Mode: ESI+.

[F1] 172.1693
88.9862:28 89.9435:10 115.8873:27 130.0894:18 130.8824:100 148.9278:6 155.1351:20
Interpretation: Ion formula probably C10H22NO+. Much of the strong signal is not assigned to this ion. Eluted at 2710 s. CE 35.

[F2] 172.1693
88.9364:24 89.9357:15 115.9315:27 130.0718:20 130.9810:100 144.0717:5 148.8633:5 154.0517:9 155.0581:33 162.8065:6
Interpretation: Ion formula probably C10H22NO+. Much of the strong signal is not assigned to this ion. Eluted at 2712 s. CE 35.

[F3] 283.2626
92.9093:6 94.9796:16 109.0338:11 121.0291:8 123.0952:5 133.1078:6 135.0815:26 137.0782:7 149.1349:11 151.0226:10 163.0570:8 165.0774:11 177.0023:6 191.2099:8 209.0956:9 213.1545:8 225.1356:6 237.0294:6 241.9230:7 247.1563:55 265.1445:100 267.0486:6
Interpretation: Ion formula probably C18H35O2+. This scan alone may not settle the call. Much of the strong signal is not assigned to this ion. Eluted at 2712 s. CE 35.

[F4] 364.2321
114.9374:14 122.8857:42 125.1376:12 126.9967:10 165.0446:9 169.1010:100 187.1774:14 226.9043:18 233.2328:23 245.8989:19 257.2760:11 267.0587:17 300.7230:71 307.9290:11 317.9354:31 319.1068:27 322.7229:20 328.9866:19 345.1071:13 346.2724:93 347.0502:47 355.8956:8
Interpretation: Unknown. Eluted at 2715 s. CE 35.

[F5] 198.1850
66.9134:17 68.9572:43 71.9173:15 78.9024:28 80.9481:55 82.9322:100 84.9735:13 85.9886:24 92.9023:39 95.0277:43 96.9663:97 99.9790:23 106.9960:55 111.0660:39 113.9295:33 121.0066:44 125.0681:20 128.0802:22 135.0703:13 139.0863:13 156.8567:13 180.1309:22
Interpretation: Ion formula probably C12H24NO+. Much of the strong signal is not assigned to this ion. Eluted at 2716 s. CE 35.

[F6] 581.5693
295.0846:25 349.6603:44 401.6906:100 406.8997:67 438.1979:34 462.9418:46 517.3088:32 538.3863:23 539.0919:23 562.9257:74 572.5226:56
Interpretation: Likely inorganic or metal-containing ion. (p = 0.65). Eluted at 2724 s. CE 35.

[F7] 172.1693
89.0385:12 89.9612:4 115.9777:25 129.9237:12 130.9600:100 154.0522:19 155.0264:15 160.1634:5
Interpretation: Ion formula probably C10H22NO+. Much of the strong signal is not assigned to this ion. The spectrum may be mixed. Eluted at 2735 s. CE 35.

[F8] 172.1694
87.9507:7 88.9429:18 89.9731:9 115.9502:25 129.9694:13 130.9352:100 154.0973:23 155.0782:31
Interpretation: Ion formula probably C10H22NO+. Much of the strong signal is not assigned to this ion. Eluted at 2737 s. CE 35.

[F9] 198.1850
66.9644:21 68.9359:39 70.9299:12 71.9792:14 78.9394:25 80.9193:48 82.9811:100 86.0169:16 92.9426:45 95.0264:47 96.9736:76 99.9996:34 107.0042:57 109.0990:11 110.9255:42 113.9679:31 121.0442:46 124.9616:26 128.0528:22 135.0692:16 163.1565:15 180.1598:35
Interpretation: Ion formula probably C12H24NO+. Much of the strong signal is not assigned to this ion. Eluted at 2744 s. CE 35.

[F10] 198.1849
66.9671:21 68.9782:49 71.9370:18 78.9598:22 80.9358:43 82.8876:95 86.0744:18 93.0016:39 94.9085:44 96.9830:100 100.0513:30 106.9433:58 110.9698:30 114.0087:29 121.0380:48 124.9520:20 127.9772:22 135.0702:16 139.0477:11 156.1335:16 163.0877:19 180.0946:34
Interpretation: Ion formula probably C12H24NO+. Much of the strong signal is not assigned to this ion. Eluted at 2746 s. CE 35.

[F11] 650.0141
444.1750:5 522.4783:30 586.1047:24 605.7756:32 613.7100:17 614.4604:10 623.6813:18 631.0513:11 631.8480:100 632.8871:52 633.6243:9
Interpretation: Likely inorganic or metal-containing ion. (p = 0.65) The spectrum may be mixed. Eluted at 2750 s. CE 35.

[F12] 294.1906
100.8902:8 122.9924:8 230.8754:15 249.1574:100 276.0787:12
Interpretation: Tentative formulas, best first: C13H28NO6+ 0.17. Eluted at 2752 s. CE 35.

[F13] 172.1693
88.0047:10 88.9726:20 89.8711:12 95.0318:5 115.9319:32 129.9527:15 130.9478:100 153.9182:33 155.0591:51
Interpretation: Ion formula probably C10H22NO+. Much of the strong signal is not assigned to this ion. The spectrum may be mixed. Eluted at 2760 s. CE 35.

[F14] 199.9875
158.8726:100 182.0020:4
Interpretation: Likely inorganic or metal-containing ion. This scan alone may not settle the call. (p = 0.78). Eluted at 2761 s. CE 35.

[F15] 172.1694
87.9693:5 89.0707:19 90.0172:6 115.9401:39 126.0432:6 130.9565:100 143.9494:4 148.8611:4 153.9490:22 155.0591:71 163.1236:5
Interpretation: Ion formula probably C10H22NO+. Much of the strong signal is not assigned to this ion. Eluted at 2766 s. CE 35.

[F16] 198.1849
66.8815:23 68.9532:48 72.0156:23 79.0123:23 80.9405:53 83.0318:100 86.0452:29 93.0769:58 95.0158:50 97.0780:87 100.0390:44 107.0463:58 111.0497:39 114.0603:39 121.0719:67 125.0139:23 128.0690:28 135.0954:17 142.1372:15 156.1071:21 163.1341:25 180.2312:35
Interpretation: Ion formula probably C12H24NO+. Much of the strong signal is not assigned to this ion. Eluted at 2770 s. CE 35.

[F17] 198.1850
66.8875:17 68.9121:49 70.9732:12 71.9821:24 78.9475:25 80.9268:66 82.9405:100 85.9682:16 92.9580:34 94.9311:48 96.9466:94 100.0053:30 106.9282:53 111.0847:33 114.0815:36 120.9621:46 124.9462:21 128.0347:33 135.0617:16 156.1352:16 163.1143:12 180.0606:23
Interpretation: Ion formula probably C12H24NO+. Much of the strong signal is not assigned to this ion. Eluted at 2772 s. CE 35.

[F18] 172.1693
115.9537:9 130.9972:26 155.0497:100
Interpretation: Ion formula probably C10H22NO+. Much of the strong signal is not assigned to this ion. Eluted at 2786 s. CE 35.

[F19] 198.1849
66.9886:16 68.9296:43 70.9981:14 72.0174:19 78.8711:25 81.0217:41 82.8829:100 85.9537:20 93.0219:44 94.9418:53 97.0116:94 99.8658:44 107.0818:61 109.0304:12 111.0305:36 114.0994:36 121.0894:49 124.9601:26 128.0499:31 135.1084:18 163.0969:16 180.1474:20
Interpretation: Unknown. The spectrum may be mixed. Eluted at 2793 s. CE 35.

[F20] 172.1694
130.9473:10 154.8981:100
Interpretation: Ion formula probably C10H22NO+. Much of the strong signal is not assigned to this ion. Eluted at 2815 s. CE 35.

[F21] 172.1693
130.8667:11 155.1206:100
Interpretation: Ion formula probably C10H22NO+. Much of the strong signal is not assigned to this ion. The spectrum may be mixed. Eluted at 2817 s. CE 35.

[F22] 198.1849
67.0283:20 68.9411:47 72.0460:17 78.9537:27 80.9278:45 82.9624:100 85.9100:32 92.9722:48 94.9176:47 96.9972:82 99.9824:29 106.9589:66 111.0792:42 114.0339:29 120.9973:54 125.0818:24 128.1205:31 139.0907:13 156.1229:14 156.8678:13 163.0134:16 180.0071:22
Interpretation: Ion formula probably C12H24NO+. This scan alone may not settle the call. Much of the strong signal is not assigned to this ion. Eluted at 2819 s. CE 35.

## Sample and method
MS platform: LTQ-FT (Thermo Fisher Scientific)
Sample: blank injection
Project: LC-MS analysis of parsley
